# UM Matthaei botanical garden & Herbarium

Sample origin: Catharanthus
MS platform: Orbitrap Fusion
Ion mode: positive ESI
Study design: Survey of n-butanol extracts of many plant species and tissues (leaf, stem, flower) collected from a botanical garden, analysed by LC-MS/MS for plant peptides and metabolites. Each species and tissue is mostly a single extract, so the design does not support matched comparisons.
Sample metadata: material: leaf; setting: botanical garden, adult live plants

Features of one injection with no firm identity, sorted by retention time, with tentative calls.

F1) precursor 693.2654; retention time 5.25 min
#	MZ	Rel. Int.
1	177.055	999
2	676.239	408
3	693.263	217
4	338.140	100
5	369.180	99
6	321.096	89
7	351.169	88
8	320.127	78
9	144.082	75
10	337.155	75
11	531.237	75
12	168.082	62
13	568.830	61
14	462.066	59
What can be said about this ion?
Ion formula probably C36H41N2O12+.
Ranked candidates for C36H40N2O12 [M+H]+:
- C=CC1C(OC2OC(COC(=O)C=Cc3ccc(O)c(OC)c3)C(O)C(O)C2O)OC=C(C(=O)O)C1CC1NCCc2c1[nH]c1ccccc21 (in silico) (0.12)
- C=CC1C(OC2OC(COC(=O)C=Cc3ccc(OC)c(O)c3)C(O)C(O)C2O)OC=C(C(=O)O)C1CC1NCCc2c1[nH]c1ccccc21 (in silico) (0.04)
- something else (0.84)
Peak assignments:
- 144.082: C10H10N+
- 177.055: C10H9O3+
- 320.127: C20H18NO3+
- 321.096: C16H17O7+
- 337.155: C20H21N2O3+
- 338.140: C20H20NO4+
- 351.169: C21H23N2O3+
- 369.180: C21H25N2O4+
- 462.066: C20H16NO12+
- 676.239: C36H38NO12+ (loss of NH3)
- 693.263: precursor

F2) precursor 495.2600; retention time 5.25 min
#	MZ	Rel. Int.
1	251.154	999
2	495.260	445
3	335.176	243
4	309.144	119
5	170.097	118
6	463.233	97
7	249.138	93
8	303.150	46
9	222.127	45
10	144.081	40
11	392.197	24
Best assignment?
Ion formula probably C27H35N4O5+.
Peak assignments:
- 144.081: C10H10N+
- 170.097: C12H12N+
- 222.127: C16H16N+
- 249.138: C17H17N2+
- 251.154: C17H19N2+
- 303.150: C20H19N2O+
- 309.144: C15H21N2O5+
- 335.176: C21H23N2O2+
- 463.233: C26H31N4O4+ (loss of CH4O)
- 495.260: precursor

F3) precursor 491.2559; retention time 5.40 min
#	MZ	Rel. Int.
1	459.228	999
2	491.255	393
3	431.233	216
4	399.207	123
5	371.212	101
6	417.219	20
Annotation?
Tentative formulas, best first: C27H40O6P+ (score 0.56, explains 90%). The first would be C27H39O6P as [M+H]+. If C27H40O6P+: fragments: 459.228 C26H36O5P+, 431.233 C25H36O4P+, 399.207 C24H32O3P+. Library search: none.
